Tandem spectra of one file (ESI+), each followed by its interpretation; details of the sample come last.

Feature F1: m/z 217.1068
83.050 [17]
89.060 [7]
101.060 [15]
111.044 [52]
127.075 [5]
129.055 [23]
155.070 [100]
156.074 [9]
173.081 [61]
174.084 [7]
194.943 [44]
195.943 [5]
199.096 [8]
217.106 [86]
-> Ion formula probably C10H17O5+. Eluted at 75 s.
Peak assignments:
217.106 = C10H17O5+ (precursor)
199.096 = C10H15O4+ (H2O lost)
173.081 = C8H13O4+ (C2H4O lost)
155.070 = C8H11O3+ (C2H6O2 lost)
129.055 = C6H9O3+ (C4H8O2 lost)
127.075 = C7H11O2+ (C3H6O3 lost)
111.044 = C6H7O2+
101.060 = C5H9O2+
89.060 = C4H9O2+
83.050 = C5H7O+

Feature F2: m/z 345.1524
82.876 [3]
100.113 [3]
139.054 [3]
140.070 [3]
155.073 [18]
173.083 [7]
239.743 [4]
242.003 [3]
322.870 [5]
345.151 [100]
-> Tentatively bis[2-(2-hydroxyethoxy)ethyl] hexanedioate, O=C(CCCCC(=O)OCCOCCO)OCCOCCO (C14H26O8, [M+Na]+). Another ion of the same compound would help confirm this. Eluted at 73 s.
Peak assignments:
345.151 = C14H26NaO8+ (precursor)
173.083 = C8H13O4+
155.073 = C8H11O3+

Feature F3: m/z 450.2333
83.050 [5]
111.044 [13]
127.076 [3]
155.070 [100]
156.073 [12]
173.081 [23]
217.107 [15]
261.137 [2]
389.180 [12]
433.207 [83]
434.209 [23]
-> Likely 1,4,7,14,17,20-hexaoxacyclohexacosane-8,13,21,26-tetrone, O=C1CCCCC(=O)OCCOCCOC(=O)CCCCC(=O)OCCOCCO1 (C20H32O10, [M+NH4]+). Likely class: Carboxylic acids and derivatives. Eluted at 71 s.
Peak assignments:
433.207 = C20H33O10+ (NH3 lost)
389.180 = C18H29O9+ (C2H7NO lost)
217.107 = C10H17O5+
173.081 = C8H13O4+
155.070 = C8H11O3+
111.044 = C6H7O2+
83.050 = C5H7O+
Ranked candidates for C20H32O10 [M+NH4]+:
1,4,7,14,17,20-hexaoxacyclohexacosane-8,13,21,26-tetrone, O=C1CCCCC(=O)OCCOCCOC(=O)CCCCC(=O)OCCOCCO1 0.74
something else 0.26

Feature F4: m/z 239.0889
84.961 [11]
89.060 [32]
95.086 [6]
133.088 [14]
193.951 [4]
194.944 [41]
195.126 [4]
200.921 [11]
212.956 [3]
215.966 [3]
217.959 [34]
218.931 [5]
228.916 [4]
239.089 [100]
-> Ion formula probably C10H16NaO5+. Another ion of the same compound would help confirm this. Eluted at 73 s.

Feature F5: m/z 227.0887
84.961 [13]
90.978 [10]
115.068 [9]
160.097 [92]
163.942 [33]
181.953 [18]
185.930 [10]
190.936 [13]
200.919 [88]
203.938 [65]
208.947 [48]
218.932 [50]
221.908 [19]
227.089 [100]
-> Reads as inorganic or metal-containing ion. Eluted at 74 s.

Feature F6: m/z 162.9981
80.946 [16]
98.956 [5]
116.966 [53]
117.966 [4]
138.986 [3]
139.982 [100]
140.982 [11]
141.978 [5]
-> Reads as inorganic or metal-containing ion. Eluted at 74 s.

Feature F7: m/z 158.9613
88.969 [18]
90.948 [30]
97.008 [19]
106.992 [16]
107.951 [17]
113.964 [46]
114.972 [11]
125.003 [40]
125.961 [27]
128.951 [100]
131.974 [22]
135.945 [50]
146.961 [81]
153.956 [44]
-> Reads as inorganic or metal-containing ion. Eluted at 72 s.

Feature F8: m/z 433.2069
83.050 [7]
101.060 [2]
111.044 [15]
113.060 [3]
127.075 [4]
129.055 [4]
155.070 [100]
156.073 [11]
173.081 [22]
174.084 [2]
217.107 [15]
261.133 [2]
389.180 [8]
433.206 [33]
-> Tentatively 1,4,7,14,17,20-hexaoxacyclohexacosane-8,13,21,26-tetrone, O=C1CCCCC(=O)OCCOCCOC(=O)CCCCC(=O)OCCOCCO1 (C20H32O10, [M+H]+). Likely class: Carboxylic acids and derivatives. Eluted at 73 s.
Peak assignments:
433.206 = C20H33O10+ (precursor)
389.180 = C18H29O9+ (C2H4O lost)
217.107 = C10H17O5+
173.081 = C8H13O4+
155.070 = C8H11O3+
129.055 = C6H9O3+
127.075 = C7H11O2+
111.044 = C6H7O2+
83.050 = C5H7O+
Ranked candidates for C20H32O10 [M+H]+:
1,4,7,14,17,20-hexaoxacyclohexacosane-8,13,21,26-tetrone, O=C1CCCCC(=O)OCCOCCOC(=O)CCCCC(=O)OCCOCCO1 0.67
something else 0.33

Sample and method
Source: Homo sapiens
Acquired on: Q Exactive
Preparation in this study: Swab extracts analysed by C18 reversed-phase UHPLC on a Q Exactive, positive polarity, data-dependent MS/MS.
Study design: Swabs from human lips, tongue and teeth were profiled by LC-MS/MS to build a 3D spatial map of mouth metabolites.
Material: mouth swab
Method: C18 RP-UHPLC, Q Exactive, positive mode
Dataset: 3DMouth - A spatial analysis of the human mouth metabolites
